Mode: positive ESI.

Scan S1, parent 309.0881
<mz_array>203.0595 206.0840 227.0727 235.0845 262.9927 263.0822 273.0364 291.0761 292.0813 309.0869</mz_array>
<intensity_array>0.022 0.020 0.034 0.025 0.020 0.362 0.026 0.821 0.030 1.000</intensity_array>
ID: C17H13N2O4+; most likely C17H12N2O4 as [M+H]+. No structure assigned. This scan alone may not settle the call. Observed at 267 s.
Assigned peaks: 291.0761: C17H11N2O3+ (loss of H2O); 309.0869: precursor
Structure candidates for C17H12N2O4 [M+H]+, most likely first: Flazin, O=C(O)c1cc2c([nH]c3ccccc32)c(-c2ccc(CO)o2)n1: 0.38; Chaetominedione, O=c1[nH]c(=O)c(-c2ccc(CO)o2)c2[nH]c3ccccc3cc1-2: 0.07; O=C(O)CN1C(=O)c2ccccc2N2C(=O)c3ccccc3C12: 0.03; none of these: 0.52

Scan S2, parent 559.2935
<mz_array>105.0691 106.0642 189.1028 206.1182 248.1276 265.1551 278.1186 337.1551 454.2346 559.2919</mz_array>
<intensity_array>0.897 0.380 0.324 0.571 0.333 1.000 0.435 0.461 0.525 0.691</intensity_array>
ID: C32H39N4O5+; most likely C32H38N4O5 as [M+H]+. No structure assigned. Observed at 270 s.
Assigned peaks: 105.0691: C8H9+; 106.0642: C7H8N+; 248.1276: C14H18NO3+; 265.1551: C14H21N2O3+; 337.1551: C20H21N2O3+; 559.2919: precursor
Structure candidates for C32H38N4O5 [M+H]+, most likely first: CC(C)C(NC(=O)CC(NC(=O)CC(NC(=O)CC(N)c1ccccc1)c1ccccc1)c1ccccc1)C(=O)O (in silico): 0.20; none of these: 0.80

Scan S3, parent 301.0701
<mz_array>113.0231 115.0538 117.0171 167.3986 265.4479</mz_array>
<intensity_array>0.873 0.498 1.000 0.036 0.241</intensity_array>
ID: C14H14NaO6+; most likely C14H14O6 as [M+Na]+. No structure assigned. This ion alone may not settle the call. Observed at 271 s.
Assigned peaks: 113.0231: C5H5O3+; 115.0538: C9H7+; 117.0171: C4H5O4+

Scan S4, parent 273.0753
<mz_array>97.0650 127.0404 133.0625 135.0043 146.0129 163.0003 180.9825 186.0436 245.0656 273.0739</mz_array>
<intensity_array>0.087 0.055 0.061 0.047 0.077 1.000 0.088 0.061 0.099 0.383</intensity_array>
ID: C13H14NaO5+; most likely C13H14O5 as [M+Na]+. No structure assigned. This ion alone may not settle the call. Observed at 286 s.
Assigned peaks: 97.0650: C6H9O+; 133.0625: C7H10NaO+; 135.0043: C5H4NaO3+; 163.0003: C6H4NaO4+; 273.0739: precursor

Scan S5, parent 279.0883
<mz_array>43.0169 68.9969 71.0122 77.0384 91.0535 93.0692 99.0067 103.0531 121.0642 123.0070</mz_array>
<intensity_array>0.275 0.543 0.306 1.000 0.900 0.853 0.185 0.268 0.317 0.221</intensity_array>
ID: C14H15O6+; most likely C14H14O6 as [M+H]+. No structure assigned. Observed at 288 s.
Assigned peaks: 43.0169: C2H3O+; 68.9969: C3HO2+; 71.0122: C3H3O2+; 77.0384: C6H5+; 91.0535: C7H7+; 93.0692: C7H9+; 99.0067: C4H3O3+; 103.0531: C8H7+; 121.0642: C8H9O+

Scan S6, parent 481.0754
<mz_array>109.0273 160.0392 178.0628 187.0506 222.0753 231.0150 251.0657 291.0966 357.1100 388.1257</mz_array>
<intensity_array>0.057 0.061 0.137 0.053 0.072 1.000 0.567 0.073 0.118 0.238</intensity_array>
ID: C20H21N2O8S2+; most likely C20H20N2O8S2 as [M+H]+. No structure assigned. Observed at 298 s.
Assigned peaks: 109.0273: C6H5O2+; 160.0392: C9H6NO2+; 178.0628: C10H10O3+•; 222.0753: C11H12NO4+; 388.1257: C19H20N2O7+•
Structure candidates for C20H20N2O8S2 [M+H]+, most likely first: Gliovirin, COc1ccc(C2SSC34CC56OC5C=CC(O)C6ON3C(=O)C2NC4=O)c(O)c1OC: 0.32; COc1ccc(C=C2NC(=O)C34CC5(O)C(O)C=CC(SS3)C5ON4C2=O)c(O)c1OC: 0.08; COc1cc(C2SSC34CC56OC5C=CC(O)C6ON3C(=O)C2N=C4O)cc(O)c1OC: 0.06; none of these: 0.54

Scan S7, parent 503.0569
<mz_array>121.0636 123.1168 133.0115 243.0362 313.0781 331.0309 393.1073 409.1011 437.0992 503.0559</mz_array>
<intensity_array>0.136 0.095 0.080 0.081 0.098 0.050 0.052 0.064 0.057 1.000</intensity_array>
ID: Best ion formula, uncertain: C20H20N2NaO8S2+. This ion alone may not settle the call. Observed at 300 s.
Assigned peaks: 121.0636: C8H9O+; 123.1168: C9H15+; 243.0362: C10H8N2NaO4+; 409.1011: C19H18N2NaO7+ (loss of CH2OS2); 503.0559: precursor

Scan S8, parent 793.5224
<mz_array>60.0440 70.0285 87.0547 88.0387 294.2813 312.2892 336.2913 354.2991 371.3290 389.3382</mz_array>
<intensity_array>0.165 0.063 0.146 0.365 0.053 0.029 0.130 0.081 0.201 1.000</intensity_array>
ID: Small ions: 88.0387 C3H6NO2+, 87.0547 C3H7N2O+, 70.0285 C3H4NO+, 60.0440 C2H6NO+. No formula scored well. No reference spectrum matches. Observed at 311 s.

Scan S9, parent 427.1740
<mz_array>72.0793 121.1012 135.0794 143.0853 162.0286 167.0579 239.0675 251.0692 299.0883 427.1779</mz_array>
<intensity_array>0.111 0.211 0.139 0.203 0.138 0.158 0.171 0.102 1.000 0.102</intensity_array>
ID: Tentatively Asteltoxin C, COc1cc(=O)oc(C=CC=CC=CC2OC3OC(C)C(C)(O)C3(C)C2O)c1C or a related isomer (C22H28O7, [M+Na]+). Observed at 311 s.
Assigned peaks: 121.1012: C9H13+; 135.0794: C9H11O+; 143.0853: C11H11+; 162.0286: C7H7NaO3+•; 239.0675: C13H12NaO3+; 299.0883: C15H16NaO5+
Structure candidates for C22H28O7 [M+Na]+, most likely first: Asteltoxin C, COc1cc(=O)oc(C=CC=CC=CC2OC3OC(C)C(C)(O)C3(C)C2O)c1C: 0.44; none of these: 0.56

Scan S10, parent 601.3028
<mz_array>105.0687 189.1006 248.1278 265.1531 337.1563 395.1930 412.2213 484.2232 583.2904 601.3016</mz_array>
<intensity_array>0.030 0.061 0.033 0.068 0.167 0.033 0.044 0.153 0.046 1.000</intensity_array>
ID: Small ions: 105.0687 C8H9+. Candidate ion formulas, none certain: C32H42N4NaO6+, score 0.14. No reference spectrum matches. Observed at 314 s.

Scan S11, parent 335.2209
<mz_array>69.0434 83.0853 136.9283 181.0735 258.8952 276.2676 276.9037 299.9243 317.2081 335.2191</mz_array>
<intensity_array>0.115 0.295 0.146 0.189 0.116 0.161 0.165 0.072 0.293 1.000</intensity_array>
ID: Best ion formula, uncertain: C18H32NaO4+. Observed at 320 s.

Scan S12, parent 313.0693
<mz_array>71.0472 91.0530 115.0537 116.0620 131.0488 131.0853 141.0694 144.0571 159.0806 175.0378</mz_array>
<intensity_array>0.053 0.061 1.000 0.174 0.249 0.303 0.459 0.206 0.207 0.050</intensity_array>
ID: C15H14NaO6+; most likely C15H14O6 as [M+Na]+. No structure assigned. This scan alone may not settle the call. Observed at 321 s.
Assigned peaks: 91.0530: C7H7+; 115.0537: C9H7+; 116.0620: C9H8+•; 131.0488: C9H7O+; 131.0853: C10H11+; 141.0694: C11H9+; 144.0571: C10H8O+•; 159.0806: C11H11O+; 175.0378: C10H7O3+
Structure candidates for C15H14O6 [M+Na]+, most likely first: Plumericin, CC=C1C(=O)OC23C=CC4C(C(=O)OC)=COC(OC12)C43: 0.16; none of these: 0.84

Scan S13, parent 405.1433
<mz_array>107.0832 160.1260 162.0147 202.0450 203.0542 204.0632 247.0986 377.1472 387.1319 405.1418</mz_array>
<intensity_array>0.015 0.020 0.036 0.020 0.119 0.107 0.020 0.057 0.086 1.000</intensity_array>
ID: C21H22N2NaO5+; most likely C21H22N2O5 as [M+Na]+. No structure assigned. This ion alone may not settle the call. Observed at 326 s.
Assigned peaks: 162.0147: C6H5NNaO3+; 203.0542: C9H10NNaO3+•; 204.0632: C9H11NNaO3+; 247.0986: C17H13NO+•; 377.1472: C20H22N2NaO4+ (loss of CO); 387.1319: C21H20N2NaO4+ (loss of H2O); 405.1418: precursor

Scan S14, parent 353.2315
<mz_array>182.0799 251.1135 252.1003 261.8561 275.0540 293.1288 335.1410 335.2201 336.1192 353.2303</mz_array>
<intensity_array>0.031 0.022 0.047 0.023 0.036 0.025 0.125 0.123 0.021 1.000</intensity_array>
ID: Best ion formula, uncertain: C18H34NaO5+. This ion alone may not settle the call. Observed at 335 s.

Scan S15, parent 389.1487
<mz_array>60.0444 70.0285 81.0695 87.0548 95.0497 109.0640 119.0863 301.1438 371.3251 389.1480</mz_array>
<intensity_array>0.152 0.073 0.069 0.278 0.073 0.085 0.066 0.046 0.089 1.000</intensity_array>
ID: C21H22N2NaO4+; most likely C21H22N2O4 as [M+Na]+. No structure assigned. This ion alone may not settle the call. Observed at 347 s.
Assigned peaks: 60.0444: C2H6NO+; 70.0285: C3H4NO+; 81.0695: C6H9+; 87.0548: C3H7N2O+; 95.0497: C6H7O+; 109.0640: C7H9O+; 301.1438: C18H21O4+ (loss of C3HN2Na); 389.1480: precursor

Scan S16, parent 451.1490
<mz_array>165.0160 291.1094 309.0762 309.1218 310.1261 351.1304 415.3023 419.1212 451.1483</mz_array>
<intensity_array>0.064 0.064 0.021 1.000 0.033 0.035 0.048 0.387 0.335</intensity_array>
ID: Best ion formula, uncertain: C22H24N2NaO7+. Observed at 351 s.
Assigned peaks: 165.0160: C6H6NaO4+; 291.1094: C16H16N2NaO2+; 309.1218: C18H17N2O3+; 419.1212: C21H20N2NaO6+ (loss of CH4O); 451.1483: precursor

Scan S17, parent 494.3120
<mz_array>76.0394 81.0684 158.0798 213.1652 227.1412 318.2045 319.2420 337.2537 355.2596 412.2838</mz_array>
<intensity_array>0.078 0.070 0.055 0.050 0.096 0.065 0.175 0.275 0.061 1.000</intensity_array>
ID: C27H44NO7+; most likely C27H43NO7 as [M+H]+. No structure assigned. Observed at 353 s.
Assigned peaks: 76.0394: C2H6NO2+; 158.0798: C7H12NO3+; 227.1412: C16H19O+; 318.2045: C19H28NO3+; 319.2420: C24H31+; 412.2838: C26H38NO3+ (loss of CH6O4)
Structure candidates for C27H43NO7 [M+H]+, most likely first: CC(CCC(=O)NCC(=O)O)C1CCC2C3C(O)CC4CC(OC=O)CCC4(C)C3CC(O)C12C (in silico): 0.07; CC(CCC(=O)NCC(=O)O)C1CCC2C3C(OC=O)CC4CC(O)CCC4(C)C3CC(O)C12C (in silico): 0.03; none of these: 0.90

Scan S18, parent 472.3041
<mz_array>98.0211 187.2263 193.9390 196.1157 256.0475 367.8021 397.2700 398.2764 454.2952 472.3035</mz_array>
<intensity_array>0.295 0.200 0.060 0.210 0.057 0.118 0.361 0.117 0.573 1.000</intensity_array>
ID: The ion is C26H43NNaO5+. Observed at 358 s.

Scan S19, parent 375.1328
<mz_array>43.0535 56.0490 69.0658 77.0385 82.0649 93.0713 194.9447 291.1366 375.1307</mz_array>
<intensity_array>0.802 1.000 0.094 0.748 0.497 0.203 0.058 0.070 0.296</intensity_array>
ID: C20H20N2NaO4+; most likely C20H20N2O4 as [M+Na]+. No structure assigned. This ion alone may not settle the call. Observed at 359 s.
Assigned peaks: 43.0535: C3H7+; 56.0490: C3H6N+; 77.0385: C6H5+; 82.0649: C5H8N+; 291.1366: C20H19O2+ (loss of HN2NaO2); 375.1307: precursor

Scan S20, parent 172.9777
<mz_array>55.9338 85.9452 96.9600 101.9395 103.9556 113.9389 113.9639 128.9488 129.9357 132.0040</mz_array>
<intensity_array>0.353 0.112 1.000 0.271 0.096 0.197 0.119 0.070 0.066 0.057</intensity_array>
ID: Likely inorganic or metal-containing ion. Observed at 364 s.

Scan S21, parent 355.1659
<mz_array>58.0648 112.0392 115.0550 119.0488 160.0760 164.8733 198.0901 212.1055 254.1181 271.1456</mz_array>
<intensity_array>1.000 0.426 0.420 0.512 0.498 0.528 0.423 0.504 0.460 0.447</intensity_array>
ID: The ion is C20H23N2O4+. Likely class: Isoindoles and derivatives. This scan alone may not settle the call. Observed at 366 s.
Assigned peaks: 58.0648: C3H8N+; 112.0392: C5H6NO2+; 119.0488: C8H7O+; 160.0760: C10H10NO+; 198.0901: C13H12NO+; 212.1055: C14H14NO+; 254.1181: C16H16NO2+

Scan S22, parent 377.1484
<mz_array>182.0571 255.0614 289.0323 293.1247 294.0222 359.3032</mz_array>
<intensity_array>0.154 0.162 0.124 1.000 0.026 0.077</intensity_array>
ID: Best ion formula, uncertain: C20H22N2NaO4+. Observed at 368 s.
Assigned peaks: 182.0571: C10H9NNaO+; 255.0614: C13H12NaO4+; 293.1247: C16H18N2NaO2+ (loss of C4H4O2)

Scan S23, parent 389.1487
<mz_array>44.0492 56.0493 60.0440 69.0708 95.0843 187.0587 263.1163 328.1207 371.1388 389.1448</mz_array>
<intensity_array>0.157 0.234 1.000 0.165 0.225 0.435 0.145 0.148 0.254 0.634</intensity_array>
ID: C21H22N2NaO4+; most likely C21H22N2O4 as [M+Na]+. No structure assigned. This ion alone may not settle the call. Observed at 380 s.
Assigned peaks: 44.0492: C2H6N+; 56.0493: C3H6N+; 60.0440: C2H6NO+; 95.0843: C7H11+; 187.0587: C9H10NNaO2+•; 263.1163: C17H15N2O+; 389.1448: precursor

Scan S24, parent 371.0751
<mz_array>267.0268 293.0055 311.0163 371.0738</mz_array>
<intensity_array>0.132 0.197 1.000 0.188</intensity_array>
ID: C17H16NaO8+; most likely C17H16O8 as [M+Na]+. No structure assigned. Observed at 383 s.
Assigned peaks: 311.0163: C14H8NaO7+ (loss of C3H8O); 371.0738: precursor

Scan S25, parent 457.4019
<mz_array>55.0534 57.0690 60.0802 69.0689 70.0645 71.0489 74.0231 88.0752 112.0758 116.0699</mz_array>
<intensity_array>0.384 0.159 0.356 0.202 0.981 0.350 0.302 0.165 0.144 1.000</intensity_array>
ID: Best ion formula, uncertain: C26H53N2O4+. Observed at 418 s.
Assigned peaks: 55.0534: C4H7+; 57.0690: C4H9+; 60.0802: C3H10N+; 69.0689: C5H9+; 70.0645: C4H8N+; 71.0489: C4H7O+; 74.0231: C2H4NO2+; 88.0752: C4H10NO+; 112.0758: C6H10NO+; 116.0699: C5H10NO2+

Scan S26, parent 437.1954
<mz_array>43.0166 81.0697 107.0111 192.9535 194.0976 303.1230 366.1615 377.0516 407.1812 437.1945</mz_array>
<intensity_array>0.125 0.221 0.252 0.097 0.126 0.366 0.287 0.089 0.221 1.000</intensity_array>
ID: Best ion formula, uncertain: C24H30NaO6+. This scan alone may not settle the call. Observed at 420 s.

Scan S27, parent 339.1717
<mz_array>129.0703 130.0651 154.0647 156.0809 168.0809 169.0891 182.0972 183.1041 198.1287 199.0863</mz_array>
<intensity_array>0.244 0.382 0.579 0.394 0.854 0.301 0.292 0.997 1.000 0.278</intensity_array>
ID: C20H23N2O3+; most likely C20H22N2O3 as [M+H]+. No structure assigned. Observed at 427 s.
Assigned peaks: 129.0703: C10H9+; 130.0651: C9H8N+; 154.0647: C11H8N+; 156.0809: C11H10N+; 168.0809: C12H10N+; 183.1041: C13H13N+•; 199.0863: C12H11N2O+
Structure candidates for C20H22N2O3 [M+H]+, most likely first: CC(=O)C1=C(O)C(Cc2c[nH]c3cccc(CC=C(C)C)c23)N=C1O: 0.30; CC(O)=C1C(=O)C2C3C4CNc5cccc(c54)CC3C(C)(C)N2C1=O: 0.15; CC(=O)C1=C(O)C2c3c[nH]c4cccc(c34)CC2C(C)(C)N(C)C1=O: 0.06; none of these: 0.49

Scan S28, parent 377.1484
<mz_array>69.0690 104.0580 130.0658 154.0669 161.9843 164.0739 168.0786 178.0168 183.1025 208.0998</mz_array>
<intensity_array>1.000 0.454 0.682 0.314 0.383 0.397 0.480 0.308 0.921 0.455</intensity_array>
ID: The ion is C20H22N2NaO4+. This ion alone may not settle the call. Observed at 436 s.

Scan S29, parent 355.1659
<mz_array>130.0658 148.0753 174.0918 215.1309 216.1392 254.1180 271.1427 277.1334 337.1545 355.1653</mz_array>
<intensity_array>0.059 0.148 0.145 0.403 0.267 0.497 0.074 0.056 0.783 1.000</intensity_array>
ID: Tentatively Asperorydine H, CNc1cccc2c1C(=O)C1C3C(O)=C(C(C)=O)C(=O)N3C(C)(C)C1C2 (C20H22N2O4, [M+H]+). Observed at 436 s.
Assigned peaks: 148.0753: C9H10NO+; 174.0918: C11H12NO+; 215.1309: C14H17NO+•; 254.1180: C16H16NO2+; 271.1427: C16H19N2O2+ (loss of C4H4O2); 277.1334: C18H17N2O+ (loss of C2H6O3); 337.1545: C20H21N2O3+ (loss of H2O); 355.1653: precursor
Structure candidates for C20H22N2O4 [M+H]+, most likely first: Asperorydine H, CNc1cccc2c1C(=O)C1C3C(O)=C(C(C)=O)C(=O)N3C(C)(C)C1C2: 0.65; none of these: 0.35

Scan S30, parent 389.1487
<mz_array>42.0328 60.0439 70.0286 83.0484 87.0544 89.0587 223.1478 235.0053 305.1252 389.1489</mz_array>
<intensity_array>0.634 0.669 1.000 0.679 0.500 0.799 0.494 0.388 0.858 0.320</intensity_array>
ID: C21H22N2NaO4+; most likely C21H22N2O4 as [M+Na]+. No structure assigned. This ion alone may not settle the call. Observed at 441 s.
Assigned peaks: 42.0328: C2H4N+; 60.0439: C2H6NO+; 70.0286: C3H4NO+; 83.0484: C5H7O+; 87.0544: C3H7N2O+; 223.1478: C17H19+; 305.1252: C17H18N2NaO2+ (loss of C4H4O2); 389.1489: precursor

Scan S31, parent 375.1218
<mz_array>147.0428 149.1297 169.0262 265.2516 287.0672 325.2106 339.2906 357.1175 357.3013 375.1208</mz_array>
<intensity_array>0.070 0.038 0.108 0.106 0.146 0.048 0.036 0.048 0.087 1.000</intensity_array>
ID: Best ion formula, uncertain: C21H20NaO5+. Observed at 449 s.

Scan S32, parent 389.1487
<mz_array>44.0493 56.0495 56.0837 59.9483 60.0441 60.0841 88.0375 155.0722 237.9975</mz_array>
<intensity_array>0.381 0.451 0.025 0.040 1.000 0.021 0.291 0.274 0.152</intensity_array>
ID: Best ion formula, uncertain: C21H22N2NaO4+. This ion alone may not settle the call. Observed at 486 s.
Assigned peaks: 44.0493: C2H6N+; 56.0495: C3H6N+; 60.0441: C2H6NO+; 155.0722: C11H9N+•

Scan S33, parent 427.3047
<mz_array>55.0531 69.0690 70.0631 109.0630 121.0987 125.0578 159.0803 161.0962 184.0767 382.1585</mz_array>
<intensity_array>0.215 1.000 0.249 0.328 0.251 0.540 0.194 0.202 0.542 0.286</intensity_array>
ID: Small ions: 69.0690 C5H9+. No formula scored well. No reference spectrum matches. Observed at 497 s.

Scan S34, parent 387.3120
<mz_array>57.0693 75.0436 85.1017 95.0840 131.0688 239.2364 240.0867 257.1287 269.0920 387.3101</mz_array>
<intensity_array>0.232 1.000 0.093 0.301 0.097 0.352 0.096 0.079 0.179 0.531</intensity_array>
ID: Best ion formula, uncertain: C22H43O5+. Observed at 501 s.
Assigned peaks: 57.0693: C4H9+; 75.0436: C3H7O2+; 85.1017: C6H13+; 239.2364: C16H31O+; 387.3101: precursor

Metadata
Listed for the study as a whole: Aspergillus parvulus, Aspergillus christenseniae, Talaromyces islandicus, Penicillium cf. griseofulvum
Mass spectrometer: 6545 Q-TOF LC/MS
Study: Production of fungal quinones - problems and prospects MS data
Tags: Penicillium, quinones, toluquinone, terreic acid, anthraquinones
